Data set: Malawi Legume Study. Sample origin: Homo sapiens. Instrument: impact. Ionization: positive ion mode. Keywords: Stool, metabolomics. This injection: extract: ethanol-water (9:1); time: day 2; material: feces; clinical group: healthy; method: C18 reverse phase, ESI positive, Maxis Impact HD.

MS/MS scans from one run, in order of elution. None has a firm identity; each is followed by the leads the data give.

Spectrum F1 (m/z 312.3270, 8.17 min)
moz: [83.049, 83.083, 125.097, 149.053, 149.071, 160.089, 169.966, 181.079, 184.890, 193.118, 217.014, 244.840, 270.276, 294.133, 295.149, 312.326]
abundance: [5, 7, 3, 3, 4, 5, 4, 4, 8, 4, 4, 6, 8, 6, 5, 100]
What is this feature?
Best ion formula, uncertain: C20H42NO+. A better scan would help confirm this.

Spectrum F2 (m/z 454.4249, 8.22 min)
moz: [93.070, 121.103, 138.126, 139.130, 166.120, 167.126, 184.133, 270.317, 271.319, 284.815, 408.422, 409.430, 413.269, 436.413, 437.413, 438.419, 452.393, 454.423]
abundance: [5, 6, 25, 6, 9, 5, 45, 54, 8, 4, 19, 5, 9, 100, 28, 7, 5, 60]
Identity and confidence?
Ion C28H56NO3+, likely [M+H]+ of C28H55NO3; structure open. A better scan would help confirm this. (p = 0.75).
Peak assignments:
- 93.070: C7H9+
- 184.133: C10H18NO2+
- 270.317: C18H40N+
- 408.422: C27H54NO+
- 436.413: C28H54NO2+
- 454.423: C28H56NO3+ (precursor)
Ranked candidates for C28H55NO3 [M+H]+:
- 10-(octadecylamino)-10-oxodecanoic acid, CCCCCCCCCCCCCCCCCCNC(=O)CCCCCCCCC(=O)O: 0.13
- 4-(didodecylamino)-4-oxobutanoic acid, CCCCCCCCCCCCN(CCCCCCCCCCCC)C(=O)CCC(=O)O: 0.03
- not listed: 0.84

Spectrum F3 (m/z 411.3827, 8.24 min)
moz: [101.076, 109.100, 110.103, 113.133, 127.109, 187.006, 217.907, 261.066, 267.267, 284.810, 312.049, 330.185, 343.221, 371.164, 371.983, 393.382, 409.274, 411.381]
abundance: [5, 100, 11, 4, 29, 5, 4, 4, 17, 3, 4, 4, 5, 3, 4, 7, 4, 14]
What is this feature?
Ion formula C26H51O3+; adduct and structure open. A better scan would help confirm this. (p = 0.92).
Peak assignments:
- 109.100: C8H13+
- 267.267: C18H35O+
- 411.381: C26H51O3+ (precursor)
Ranked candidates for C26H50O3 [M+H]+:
- 4-(oxolan-2-yl)butan-2-yl octadecanoate, CCCCCCCCCCCCCCCCCC(=O)OC(C)CCC1CCCO1: 0.10
- not listed: 0.90

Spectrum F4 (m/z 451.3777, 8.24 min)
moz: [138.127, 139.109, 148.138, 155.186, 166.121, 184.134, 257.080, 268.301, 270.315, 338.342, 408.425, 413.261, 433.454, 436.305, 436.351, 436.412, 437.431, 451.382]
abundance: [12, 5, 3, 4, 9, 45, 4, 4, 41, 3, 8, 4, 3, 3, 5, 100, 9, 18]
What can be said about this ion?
Best ion formula, uncertain: C26H52NaO4+. This ion alone may not settle the call. Some main peaks are unassigned, so the spectrum may be mixed.

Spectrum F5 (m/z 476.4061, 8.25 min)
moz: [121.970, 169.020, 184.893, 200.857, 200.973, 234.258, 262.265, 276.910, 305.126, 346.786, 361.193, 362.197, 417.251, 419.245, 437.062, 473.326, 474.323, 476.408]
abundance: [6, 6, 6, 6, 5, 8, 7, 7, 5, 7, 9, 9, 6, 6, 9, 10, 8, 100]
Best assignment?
Ion formula C28H55NNaO3+; adduct and structure open. This ion alone may not settle the call.

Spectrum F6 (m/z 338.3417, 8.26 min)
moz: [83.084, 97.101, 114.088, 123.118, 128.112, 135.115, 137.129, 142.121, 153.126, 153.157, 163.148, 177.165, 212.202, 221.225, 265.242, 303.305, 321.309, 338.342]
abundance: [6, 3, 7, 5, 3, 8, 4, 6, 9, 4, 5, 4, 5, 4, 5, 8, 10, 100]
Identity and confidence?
Ion formula C22H44NO+; adduct and structure open.

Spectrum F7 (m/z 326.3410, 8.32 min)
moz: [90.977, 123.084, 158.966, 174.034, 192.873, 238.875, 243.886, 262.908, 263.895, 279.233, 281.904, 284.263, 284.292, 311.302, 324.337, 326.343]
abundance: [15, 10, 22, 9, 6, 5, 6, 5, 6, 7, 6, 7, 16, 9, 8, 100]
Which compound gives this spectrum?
Best ion formula, uncertain: C21H44NO+. A better scan would help confirm this.

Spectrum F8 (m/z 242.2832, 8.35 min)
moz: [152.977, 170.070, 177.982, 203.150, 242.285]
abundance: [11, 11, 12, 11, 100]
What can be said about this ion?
Best ion formula, uncertain: C16H36N+.

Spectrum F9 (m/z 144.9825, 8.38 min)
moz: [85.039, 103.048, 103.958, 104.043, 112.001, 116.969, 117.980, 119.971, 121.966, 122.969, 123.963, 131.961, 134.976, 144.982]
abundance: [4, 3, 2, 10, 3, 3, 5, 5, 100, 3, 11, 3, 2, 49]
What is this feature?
Reads as inorganic or metal-containing ion. (p = 0.80)

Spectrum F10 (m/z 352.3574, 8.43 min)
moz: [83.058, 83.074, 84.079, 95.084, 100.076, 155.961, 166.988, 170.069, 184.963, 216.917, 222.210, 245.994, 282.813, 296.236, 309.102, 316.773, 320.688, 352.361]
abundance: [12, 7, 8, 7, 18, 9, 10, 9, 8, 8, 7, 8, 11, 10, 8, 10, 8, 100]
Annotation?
Best ion formula, uncertain: C23H46NO+. A better scan would help confirm this.

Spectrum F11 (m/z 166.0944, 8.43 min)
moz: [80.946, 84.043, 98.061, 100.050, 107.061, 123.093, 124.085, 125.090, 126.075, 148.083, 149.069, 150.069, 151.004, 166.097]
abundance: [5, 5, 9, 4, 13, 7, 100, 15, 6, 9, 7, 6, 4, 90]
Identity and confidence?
Tentative formulas, best first: C6H13N3NaO+ (score 0.32, explains 56%).

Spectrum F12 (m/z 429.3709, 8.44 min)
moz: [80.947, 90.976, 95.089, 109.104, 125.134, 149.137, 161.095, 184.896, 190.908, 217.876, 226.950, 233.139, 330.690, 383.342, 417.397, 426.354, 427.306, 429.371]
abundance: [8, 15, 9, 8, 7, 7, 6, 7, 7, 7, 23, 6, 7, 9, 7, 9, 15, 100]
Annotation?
Best ion formula, uncertain: C29H49O2+. A better scan would help confirm this.

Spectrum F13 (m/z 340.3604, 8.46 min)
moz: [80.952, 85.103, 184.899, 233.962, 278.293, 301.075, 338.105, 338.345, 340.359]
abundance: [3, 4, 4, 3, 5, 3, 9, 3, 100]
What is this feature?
Best ion formula, uncertain: C22H46NO+. A better scan would help confirm this.

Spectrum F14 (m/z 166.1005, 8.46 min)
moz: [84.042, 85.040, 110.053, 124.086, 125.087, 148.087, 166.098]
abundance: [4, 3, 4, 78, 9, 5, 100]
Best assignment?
Ion C8H12N3O+, likely [M+H]+ of C8H11N3O; structure open. (p = 0.84).
Peak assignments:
- 124.086: C6H10N3+
- 148.087: C8H10N3+
- 166.098: C8H12N3O+ (precursor)
Ranked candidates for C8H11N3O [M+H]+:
- CC(=O)Nc1ccc(C)c(N)n1 (in silico): 0.08
- N-(2,4-diaminophenyl)acetamide, CC(=O)Nc1ccc(N)cc1N: 0.08
- CC(=O)Nc1nc(N)ccc1C (in silico): 0.04
- CC(=O)Nc1cc(C)cc(N)n1 (in silico): 0.04
- not listed: 0.76

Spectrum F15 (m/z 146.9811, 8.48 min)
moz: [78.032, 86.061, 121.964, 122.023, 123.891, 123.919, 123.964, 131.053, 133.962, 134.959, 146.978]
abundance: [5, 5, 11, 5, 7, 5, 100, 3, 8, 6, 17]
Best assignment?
Reads as inorganic or metal-containing ion. (p = 0.80)

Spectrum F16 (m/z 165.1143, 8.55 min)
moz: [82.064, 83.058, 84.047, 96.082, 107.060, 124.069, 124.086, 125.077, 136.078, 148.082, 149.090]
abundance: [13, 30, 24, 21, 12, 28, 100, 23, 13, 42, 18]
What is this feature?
Best ion formula, uncertain: C8H13N4+. A better scan would help confirm this.

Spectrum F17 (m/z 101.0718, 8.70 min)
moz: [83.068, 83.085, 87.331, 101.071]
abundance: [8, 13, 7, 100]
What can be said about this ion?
Best ion formula, uncertain: C4H9N2O+. A better scan would help confirm this.

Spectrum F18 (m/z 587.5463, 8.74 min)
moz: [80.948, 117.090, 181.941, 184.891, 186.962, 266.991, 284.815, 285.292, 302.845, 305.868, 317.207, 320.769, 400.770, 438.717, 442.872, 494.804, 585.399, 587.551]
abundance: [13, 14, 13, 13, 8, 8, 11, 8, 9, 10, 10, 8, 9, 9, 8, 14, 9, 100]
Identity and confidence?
Best ion formula, uncertain: C36H72N2NaO2+. This ion alone may not settle the call.

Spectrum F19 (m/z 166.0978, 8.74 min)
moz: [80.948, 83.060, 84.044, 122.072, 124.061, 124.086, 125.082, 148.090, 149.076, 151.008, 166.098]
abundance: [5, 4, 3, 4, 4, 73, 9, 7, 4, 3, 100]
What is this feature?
Ion C8H12N3O+, likely [M+H]+ of C8H11N3O; structure open. (p = 0.83).
Peak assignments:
- 83.060: C4H7N2+
- 84.044: C4H6NO+
- 122.072: C6H8N3+
- 124.086: C6H10N3+
- 166.098: C8H12N3O+ (precursor)
Ranked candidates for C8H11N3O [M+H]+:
- N-(2,4-diaminophenyl)acetamide, CC(=O)Nc1ccc(N)cc1N: 0.06
- CC(=O)Nc1ccc(C)c(N)n1 (in silico): 0.05
- CC(=O)Nc1nc(N)ccc1C (in silico): 0.04
- CC(=O)Nc1cc(C)cc(N)n1 (in silico): 0.04
- not listed: 0.81

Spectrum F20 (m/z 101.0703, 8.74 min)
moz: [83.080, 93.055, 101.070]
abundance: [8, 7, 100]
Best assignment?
Best ion formula, uncertain: C4H9N2O+. A better scan would help confirm this.

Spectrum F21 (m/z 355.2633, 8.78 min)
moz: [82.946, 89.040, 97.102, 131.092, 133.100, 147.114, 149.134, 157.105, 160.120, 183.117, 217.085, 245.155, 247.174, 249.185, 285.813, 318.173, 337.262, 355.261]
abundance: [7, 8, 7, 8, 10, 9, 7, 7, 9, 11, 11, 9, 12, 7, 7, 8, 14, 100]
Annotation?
Best ion formula, uncertain: C24H35O2+. A better scan would help confirm this.

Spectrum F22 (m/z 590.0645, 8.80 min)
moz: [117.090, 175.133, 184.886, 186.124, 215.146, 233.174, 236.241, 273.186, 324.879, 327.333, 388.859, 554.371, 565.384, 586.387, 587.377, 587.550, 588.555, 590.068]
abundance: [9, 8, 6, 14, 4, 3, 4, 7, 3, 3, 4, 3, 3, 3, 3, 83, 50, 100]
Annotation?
Reads as inorganic or metal-containing ion. (p = 0.80)

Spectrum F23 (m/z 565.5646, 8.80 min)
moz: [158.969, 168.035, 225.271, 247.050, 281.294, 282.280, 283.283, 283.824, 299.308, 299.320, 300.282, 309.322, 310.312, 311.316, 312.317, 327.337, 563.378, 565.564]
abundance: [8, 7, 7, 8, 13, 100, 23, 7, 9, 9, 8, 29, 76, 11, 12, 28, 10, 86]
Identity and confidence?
[M+H]+ of C36H72N2O2; a weak lead is N-[2-(hexadecanoylamino)ethyl]octadecanamide, CCCCCCCCCCCCCCCCCC(=O)NCCNC(=O)CCCCCCCCCCCCCCC or something close to it. (p = 0.70).
Peak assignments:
- 281.294: C18H37N2+
- 282.280: C18H36NO+
- 299.308: C18H39N2O+
- 310.312: C20H40NO+
- 327.337: C20H43N2O+
- 565.564: C36H73N2O2+ (precursor)
Ranked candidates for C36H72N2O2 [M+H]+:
- N-[2-(hexadecanoylamino)ethyl]octadecanamide, CCCCCCCCCCCCCCCCCC(=O)NCCNC(=O)CCCCCCCCCCCCCCC: 0.70
- not listed: 0.30

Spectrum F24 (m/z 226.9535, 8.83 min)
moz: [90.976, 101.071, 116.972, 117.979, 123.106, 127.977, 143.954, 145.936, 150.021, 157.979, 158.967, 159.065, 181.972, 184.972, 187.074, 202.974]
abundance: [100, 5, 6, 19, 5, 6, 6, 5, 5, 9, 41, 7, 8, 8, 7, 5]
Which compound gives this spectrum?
Reads as inorganic or metal-containing ion. (p = 0.80)

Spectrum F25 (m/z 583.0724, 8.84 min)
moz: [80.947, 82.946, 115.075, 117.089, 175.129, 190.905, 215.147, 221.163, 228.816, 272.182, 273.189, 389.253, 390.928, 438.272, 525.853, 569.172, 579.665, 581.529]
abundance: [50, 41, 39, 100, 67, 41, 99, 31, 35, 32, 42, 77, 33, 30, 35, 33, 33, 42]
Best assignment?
Reads as inorganic or metal-containing ion. A better scan would help confirm this. (p = 0.62)
